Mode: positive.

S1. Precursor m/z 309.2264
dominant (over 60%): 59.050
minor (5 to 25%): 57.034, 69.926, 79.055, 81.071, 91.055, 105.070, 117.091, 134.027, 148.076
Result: Tentatively PPG (5), CC(O)COC(C)COC(C)COC(C)COC(C)CO or a related isomer (C15H32O6, [M+H]+). It comes off at 2.5 min.
Possible structures for C15H32O6 [M+H]+ (probability): PPG (5), CC(O)COC(C)COC(C)COC(C)COC(C)CO 0.47 | CC(O)COC(C)COCC(C)OCC(C)OCC(C)O 0.15 | 2-[2-(2-hydroxypropoxy)propoxy]-7-methyloctane-1,5,7-triol, CC(O)COC(C)COC(CO)CCC(O)CC(C)(C)O 0.04 | not listed 0.34
Peak formulas, by exact mass: 117.091 C6H13O2+ | 105.070 C8H9+ | 91.055 C7H7+ | 81.071 C6H9+ | 79.055 C6H7+ | 59.050 C3H7O+ | 57.034 C3H5O+

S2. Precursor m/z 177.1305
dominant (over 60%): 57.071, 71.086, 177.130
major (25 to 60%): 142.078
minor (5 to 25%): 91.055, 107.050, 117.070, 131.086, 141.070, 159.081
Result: C9H21OS+; most likely C9H20OS as [M+H]+. No structure assigned. It comes off at 2.7 min.
Peak formulas, by exact mass: 177.130 C9H21OS+ precursor | 71.086 C5H11+ | 57.071 C4H9+

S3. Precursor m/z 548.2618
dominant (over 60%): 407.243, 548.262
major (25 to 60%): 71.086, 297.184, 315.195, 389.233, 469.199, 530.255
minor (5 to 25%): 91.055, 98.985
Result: Ion formula probably C25H43NO10P+. It comes off at 2.5 min.
Peak formulas, by exact mass: 548.262 C25H43NO10P+ precursor | 530.255 C25H41NO9P+ (loss of H2O) | 469.199 C23H34O8P+ (loss of C2H9NO2) | 407.243 C23H35O6+ | 315.195 C13H32O6P+ | 297.184 C13H30O5P+ | 98.985 H4O4P+ | 91.055 C7H7+ | 71.086 C5H11+

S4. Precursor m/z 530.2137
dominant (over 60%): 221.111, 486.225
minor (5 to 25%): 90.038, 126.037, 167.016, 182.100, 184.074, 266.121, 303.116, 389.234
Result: Candidate ion formulas, none certain: C27H36N3O4S2+ 0.14. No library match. It comes off at 2.6 min.

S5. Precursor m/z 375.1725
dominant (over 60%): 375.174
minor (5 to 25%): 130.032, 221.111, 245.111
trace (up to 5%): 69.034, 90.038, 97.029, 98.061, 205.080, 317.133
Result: Candidate ion formulas, none certain: C20H27N2O3S+ 0.68. The first would be C20H26N2O3S as [M+H]+. Assuming C20H27N2O3S+: peaks explained: 317.133 C17H21N2O2S+, 245.111 C14H17N2S+, 221.111 C12H17N2S+, 205.080 C11H13N2S+, 130.032 C5H8NOS+, 98.061 C5H8NO+, 97.029 C5H5O2+, 90.038 C3H8NS+, 69.034 C4H5O+. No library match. It comes off at 2.5 min.

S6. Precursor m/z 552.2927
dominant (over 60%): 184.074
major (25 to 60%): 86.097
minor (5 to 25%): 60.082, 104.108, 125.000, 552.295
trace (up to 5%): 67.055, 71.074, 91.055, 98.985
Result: By mass alone: 104.108 C5H14NO+, 86.097 C5H12N+, 60.082 C3H10N+. Candidate ion formulas, none certain: C30H43NNaO7+ 0.12. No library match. It comes off at 2.5 min.

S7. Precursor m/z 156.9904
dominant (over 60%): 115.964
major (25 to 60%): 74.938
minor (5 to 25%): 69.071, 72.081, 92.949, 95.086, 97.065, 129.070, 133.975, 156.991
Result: Reads as inorganic or metal-containing ion. It comes off at 2.6 min.

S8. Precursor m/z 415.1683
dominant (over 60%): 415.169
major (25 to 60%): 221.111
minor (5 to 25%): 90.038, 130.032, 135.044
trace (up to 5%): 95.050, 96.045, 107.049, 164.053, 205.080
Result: Candidate ion formulas, none certain: C22H27N2O4S+ 0.70. The first would be C22H26N2O4S as [M+H]+. Assuming C22H27N2O4S+: peaks explained: 221.111 C12H17N2S+, 205.080 C11H13N2S+, 164.053 C9H10NS+, 135.044 C8H7O2+, 130.032 C5H8NOS+, 107.049 C7H7O+, 96.045 C5H6NO+, 95.050 C6H7O+, 90.038 C3H8NS+. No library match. It comes off at 2.5 min.

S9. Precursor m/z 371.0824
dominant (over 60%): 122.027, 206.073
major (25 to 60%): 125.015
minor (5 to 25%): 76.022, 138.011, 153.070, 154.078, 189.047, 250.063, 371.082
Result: Candidate ion formulas, none certain: C16H20ClN2O4S+ 0.17. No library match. It comes off at 2.4 min.

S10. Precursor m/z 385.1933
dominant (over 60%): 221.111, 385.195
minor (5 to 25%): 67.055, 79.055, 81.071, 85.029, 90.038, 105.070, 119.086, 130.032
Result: Candidate ion formulas, none certain: C22H29N2O2S+ 0.66. The first would be C22H28N2O2S as [M+H]+. Assuming C22H29N2O2S+: assigned ions: 221.111 C12H17N2S+, 130.032 C5H8NOS+, 119.086 C9H11+, 105.070 C8H9+, 90.038 C3H8NS+, 85.029 C4H5O2+, 81.071 C6H9+, 79.055 C6H7+, 67.055 C5H7+. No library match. It comes off at 2.7 min.

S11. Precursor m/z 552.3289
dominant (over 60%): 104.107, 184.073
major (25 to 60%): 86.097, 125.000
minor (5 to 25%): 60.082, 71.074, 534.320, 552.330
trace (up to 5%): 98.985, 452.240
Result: A weak lead: LPC 18:2;O2, C26H50NO9P, [M+H]+. It comes off at 2.6 min.
Peak formulas, by exact mass: 552.330 C26H51NO9P+ precursor | 534.320 C26H49NO8P+ (loss of H2O) | 184.073 C5H15NO4P+ | 125.000 C2H6O4P+ | 104.107 C5H14NO+ | 86.097 C5H12N+ | 60.082 C3H10N+

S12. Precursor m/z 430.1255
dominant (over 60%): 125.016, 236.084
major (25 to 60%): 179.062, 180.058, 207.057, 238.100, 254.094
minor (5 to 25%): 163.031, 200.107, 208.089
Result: C19H25ClNO8+; most likely C19H24ClNO8 as [M+H]+. No structure assigned. It comes off at 2.5 min.
Possible structures for C19H24ClNO8 [M+H]+ (probability): CN(OC1OC(C(=O)O)C(O)C(O)C1O)C1(c2ccccc2Cl)CCCCC1=O (in silico) 0.15 | not listed 0.85
Peak formulas, by exact mass: 254.094 C13H17ClNO2+ | 238.100 C13H17ClNO+ | 236.084 C13H15ClNO+ | 208.089 C12H15ClN+ | 207.057 C12H12ClO+ | 200.107 C13H14NO+ | 180.058 C10H11ClN+ | 179.062 C11H12Cl+ | 163.031 C10H8Cl+ | 125.016 C7H6Cl+

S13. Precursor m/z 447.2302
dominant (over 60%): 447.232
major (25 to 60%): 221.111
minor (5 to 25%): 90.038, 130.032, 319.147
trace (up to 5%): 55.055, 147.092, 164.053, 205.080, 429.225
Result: By mass alone: 147.092 C9H11N2+. Candidate ion formulas, none certain: C24H35N2O4S+ 0.30. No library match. It comes off at 2.6 min.

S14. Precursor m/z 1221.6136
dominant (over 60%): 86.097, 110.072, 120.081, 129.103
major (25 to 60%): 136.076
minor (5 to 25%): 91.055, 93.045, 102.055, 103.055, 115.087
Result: By mass alone: 120.081 C8H10N+, 115.087 C5H11N2O+, 110.072 C5H8N3+, 103.055 C8H7+, 102.055 C4H8NO2+, 93.045 C5H5N2+, 91.055 C7H7+, 86.097 C5H12N+. No formula scored well. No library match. It comes off at 2.5 min.

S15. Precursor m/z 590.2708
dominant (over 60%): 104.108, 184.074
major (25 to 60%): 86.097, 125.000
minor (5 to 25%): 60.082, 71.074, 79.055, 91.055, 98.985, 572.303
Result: By mass alone: 104.108 C5H14NO+, 91.055 C7H7+, 86.097 C5H12N+, 79.055 C6H7+, 60.082 C3H10N+. Candidate ion formulas, none certain: C27H45NO11P+ 0.20. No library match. It comes off at 2.5 min.

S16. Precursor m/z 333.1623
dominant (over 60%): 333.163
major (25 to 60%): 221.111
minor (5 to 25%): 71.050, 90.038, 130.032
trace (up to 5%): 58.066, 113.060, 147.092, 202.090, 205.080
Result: Candidate ion formulas, none certain: C18H25N2O2S+ 0.87. The first would be C18H24N2O2S as [M+H]+. Assuming C18H25N2O2S+: fragment formulas: 221.111 C12H17N2S+, 205.080 C11H13N2S+, 202.090 C9H16NO2S+, 147.092 C9H11N2+, 130.032 C5H8NOS+, 113.060 C6H9O2+, 90.038 C3H8NS+, 71.050 C4H7O+, 58.066 C3H8N+. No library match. It comes off at 2.5 min.

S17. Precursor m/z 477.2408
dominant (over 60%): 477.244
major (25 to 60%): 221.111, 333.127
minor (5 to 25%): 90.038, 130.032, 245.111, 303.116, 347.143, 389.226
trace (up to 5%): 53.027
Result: Candidate ion formulas, none certain: C25H37N2O5S+ 0.79. The first would be C25H36N2O5S as [M+H]+. Assuming C25H37N2O5S+: fragment formulas: 347.143 C18H23N2O3S+, 333.127 C17H21N2O3S+, 303.116 C16H19N2O2S+, 245.111 C14H17N2S+, 221.111 C12H17N2S+, 130.032 C5H8NOS+, 90.038 C3H8NS+. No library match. It comes off at 2.6 min.

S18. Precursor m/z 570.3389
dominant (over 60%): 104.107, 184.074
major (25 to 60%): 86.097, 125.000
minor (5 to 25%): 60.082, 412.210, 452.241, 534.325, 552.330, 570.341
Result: A weak lead: LPC 18:1;O3, C26H52NO10P, [M+H]+. A better scan would help confirm this. It comes off at 2.5 min.
Peak formulas, by exact mass: 570.341 C26H53NO10P+ precursor | 552.330 C26H51NO9P+ (loss of H2O) | 452.241 C20H39NO8P+ | 412.210 C17H35NO8P+ | 184.074 C5H15NO4P+ | 125.000 C2H6O4P+ | 104.107 C5H14NO+ | 86.097 C5H12N+ | 60.082 C3H10N+

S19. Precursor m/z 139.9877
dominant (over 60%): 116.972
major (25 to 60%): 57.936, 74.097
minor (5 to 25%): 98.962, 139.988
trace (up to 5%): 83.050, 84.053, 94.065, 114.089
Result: Reads as inorganic or metal-containing ion. A better scan would help confirm this. It comes off at 2.7 min.

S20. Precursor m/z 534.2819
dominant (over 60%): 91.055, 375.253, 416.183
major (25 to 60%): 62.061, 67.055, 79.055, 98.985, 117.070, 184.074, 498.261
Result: Ion formula probably C25H45NO9P+. It comes off at 2.6 min.
Peak formulas, by exact mass: 498.261 C25H41NO7P+ (loss of 2 H2O) | 416.183 C19H31NO7P+ | 375.253 C23H35O4+ | 184.074 C5H15NO4P+ | 117.070 C9H9+ | 98.985 H4O4P+ | 91.055 C7H7+ | 79.055 C6H7+ | 67.055 C5H7+ | 62.061 C2H8NO+

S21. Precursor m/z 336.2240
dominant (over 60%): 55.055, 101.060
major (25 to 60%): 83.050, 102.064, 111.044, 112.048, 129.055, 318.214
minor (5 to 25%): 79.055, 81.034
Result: Ion formula C20H31O4+; adduct and structure open. The selected precursor is its M+1 isotope peak. It comes off at 2.5 min.

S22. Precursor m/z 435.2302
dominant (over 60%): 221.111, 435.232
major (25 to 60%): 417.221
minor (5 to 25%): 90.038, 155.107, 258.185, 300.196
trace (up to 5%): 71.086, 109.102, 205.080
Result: Precursor loses H2O to 417.221. Candidate ion formulas, none certain: C23H35N2O4S+ 0.81. The first would be C23H34N2O4S as [M+H]+. Assuming C23H35N2O4S+: main product ions: 417.221 C23H33N2O3S+, 300.196 C19H26NO2+, 258.185 C17H24NO+, 221.111 C12H17N2S+, 205.080 C11H13N2S+, 155.107 C9H15O2+, 109.102 C8H13+, 90.038 C3H8NS+, 71.086 C5H11+. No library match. It comes off at 2.7 min.

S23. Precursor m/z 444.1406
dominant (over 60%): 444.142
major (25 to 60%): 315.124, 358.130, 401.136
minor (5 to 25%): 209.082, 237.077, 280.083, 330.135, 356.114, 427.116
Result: Reads as metal adduct ion. It comes off at 2.5 min.

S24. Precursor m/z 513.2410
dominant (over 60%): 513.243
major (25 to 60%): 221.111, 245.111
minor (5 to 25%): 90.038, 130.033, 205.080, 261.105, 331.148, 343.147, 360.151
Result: Candidate ion formulas, none certain: C28H37N2O5S+ 0.30. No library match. It comes off at 2.5 min.

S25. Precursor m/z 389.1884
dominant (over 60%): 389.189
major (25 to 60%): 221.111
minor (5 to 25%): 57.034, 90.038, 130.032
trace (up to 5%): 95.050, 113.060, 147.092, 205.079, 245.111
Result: C21H29N2O3S+; most likely C21H28N2O3S as [M+H]+. No structure assigned. Class: Benzene and substituted derivatives. It comes off at 2.5 min.
Peak formulas, by exact mass: 389.189 C21H29N2O3S+ precursor | 245.111 C14H17N2S+ | 221.111 C12H17N2S+ | 205.079 C11H13N2S+ | 147.092 C9H11N2+ | 130.032 C5H8NOS+ | 113.060 C6H9O2+ | 95.050 C6H7O+ | 90.038 C3H8NS+ | 57.034 C3H5O+

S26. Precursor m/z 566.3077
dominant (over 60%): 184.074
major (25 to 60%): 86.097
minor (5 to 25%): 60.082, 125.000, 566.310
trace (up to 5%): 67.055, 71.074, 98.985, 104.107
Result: Ion formula probably C24H50NNaO10P+. Another ion of the same compound would help confirm this. It comes off at 2.6 min.
Peak formulas, by exact mass: 566.310 C24H50NNaO10P+ precursor | 104.107 C5H14NO+ | 86.097 C5H12N+ | 60.082 C3H10N+

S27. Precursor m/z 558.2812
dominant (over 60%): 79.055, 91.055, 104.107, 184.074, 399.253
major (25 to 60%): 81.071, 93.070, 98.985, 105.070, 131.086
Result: Candidate ion formulas, none certain: C27H45NO9P+ 0.82. The first would be C27H44NO9P as [M+H]+. Assuming C27H45NO9P+: fragment formulas: 184.074 C5H15NO4P+, 131.086 C10H11+, 105.070 C8H9+, 104.107 C5H14NO+, 98.985 H4O4P+, 93.070 C7H9+, 91.055 C7H7+, 81.071 C6H9+, 79.055 C6H7+. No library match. It comes off at 2.6 min.

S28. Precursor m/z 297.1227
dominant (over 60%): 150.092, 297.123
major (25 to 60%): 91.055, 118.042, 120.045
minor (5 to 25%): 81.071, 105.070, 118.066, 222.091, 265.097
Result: C17H17N2O3+; most likely C17H16N2O3 as [M+H]+. No structure assigned. It comes off at 2.5 min.
Peak formulas, by exact mass: 297.123 C17H17N2O3+ precursor | 222.091 C15H12NO+ (loss of C2H5NO2) | 150.092 C9H12NO+ | 120.045 C7H6NO+ | 118.066 C8H8N+ | 118.042 C8H6O+• | 105.070 C8H9+ | 91.055 C7H7+ | 81.071 C6H9+

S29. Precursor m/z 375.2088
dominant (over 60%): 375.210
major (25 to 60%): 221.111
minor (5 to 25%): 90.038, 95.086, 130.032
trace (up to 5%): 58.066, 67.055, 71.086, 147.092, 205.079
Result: Candidate ion formulas, none certain: C21H31N2O2S+ 0.78. The first would be C21H30N2O2S as [M+H]+. Assuming C21H31N2O2S+: fragment formulas: 221.111 C12H17N2S+, 205.079 C11H13N2S+, 147.092 C9H11N2+, 130.032 C5H8NOS+, 95.086 C7H11+, 90.038 C3H8NS+, 71.086 C5H11+, 67.055 C5H7+, 58.066 C3H8N+. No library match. It comes off at 2.6 min.

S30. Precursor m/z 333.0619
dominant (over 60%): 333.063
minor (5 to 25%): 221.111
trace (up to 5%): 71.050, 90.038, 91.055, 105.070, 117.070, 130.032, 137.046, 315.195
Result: By mass alone: 117.070 C9H9+, 105.070 C8H9+, 91.055 C7H7+, 71.050 C4H7O+. No formula scored well. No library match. It comes off at 2.6 min.

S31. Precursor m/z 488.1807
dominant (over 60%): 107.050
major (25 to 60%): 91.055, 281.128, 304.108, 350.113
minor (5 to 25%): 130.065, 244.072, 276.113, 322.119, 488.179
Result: C27H26N3O6+; most likely C27H25N3O6 as [M+H]+. No structure assigned. It comes off at 2.6 min.
Peak formulas, by exact mass: 488.179 C27H26N3O6+ precursor | 350.113 C19H16N3O4+ | 322.119 C18H16N3O3+ | 304.108 C18H14N3O2+ | 281.128 C17H17N2O2+ | 276.113 C17H14N3O+ | 244.072 C12H10N3O3+ | 130.065 C9H8N+ | 107.050 C7H7O+ | 91.055 C7H7+

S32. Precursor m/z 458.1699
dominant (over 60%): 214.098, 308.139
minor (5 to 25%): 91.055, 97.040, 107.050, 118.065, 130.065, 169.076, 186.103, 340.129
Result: Ion formula probably C26H24N3O5+. It comes off at 2.6 min.
Peak formulas, by exact mass: 340.129 C18H18N3O4+ | 308.139 C18H18N3O2+ | 214.098 C12H12N3O+ | 186.103 C11H12N3+ | 169.076 C11H9N2+ | 130.065 C9H8N+ | 118.065 C8H8N+ | 107.050 C7H7O+ | 97.040 C4H5N2O+ | 91.055 C7H7+

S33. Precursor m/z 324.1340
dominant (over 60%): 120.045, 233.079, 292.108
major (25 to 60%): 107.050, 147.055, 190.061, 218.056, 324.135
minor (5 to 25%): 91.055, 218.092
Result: Ion formula C18H18N3O3+; adduct and structure open. A better scan would help confirm this. It comes off at 2.4 min.
Peak formulas, by exact mass: 324.135 C18H18N3O3+ precursor | 292.108 C17H14N3O2+ (loss of CH4O) | 233.079 C11H11N3O3+• | 218.056 C10H8N3O3+ | 190.061 C9H8N3O2+ | 147.055 C8H7N2O+ | 120.045 C7H6NO+ | 107.050 C7H7O+ | 91.055 C7H7+

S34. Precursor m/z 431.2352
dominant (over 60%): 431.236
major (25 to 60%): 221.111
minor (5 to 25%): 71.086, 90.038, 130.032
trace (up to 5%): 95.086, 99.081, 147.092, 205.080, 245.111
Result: Candidate ion formulas, none certain: C24H35N2O3S+ 0.83. The first would be C24H34N2O3S as [M+H]+. Assuming C24H35N2O3S+: main product ions: 245.111 C14H17N2S+, 221.111 C12H17N2S+, 205.080 C11H13N2S+, 147.092 C9H11N2+, 130.032 C5H8NOS+, 99.081 C6H11O+, 95.086 C7H11+, 90.038 C3H8NS+, 71.086 C5H11+. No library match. It comes off at 2.6 min.

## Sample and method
Species: Mus musculus
Acquired on: Q Exactive Plus
Study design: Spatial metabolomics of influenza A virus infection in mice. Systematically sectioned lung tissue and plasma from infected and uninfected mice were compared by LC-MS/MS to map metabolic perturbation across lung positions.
Sample: treatment: influenza A virus infection; latitude and longitude as deposited: 35.19 N, 97.44 W; extract: methanol-water then dichloromethane-methanol; health: influenza; material: lung tissue; method: C8 reverse phase, positive polarity, ddMS2, Q Exactive Plus
Study: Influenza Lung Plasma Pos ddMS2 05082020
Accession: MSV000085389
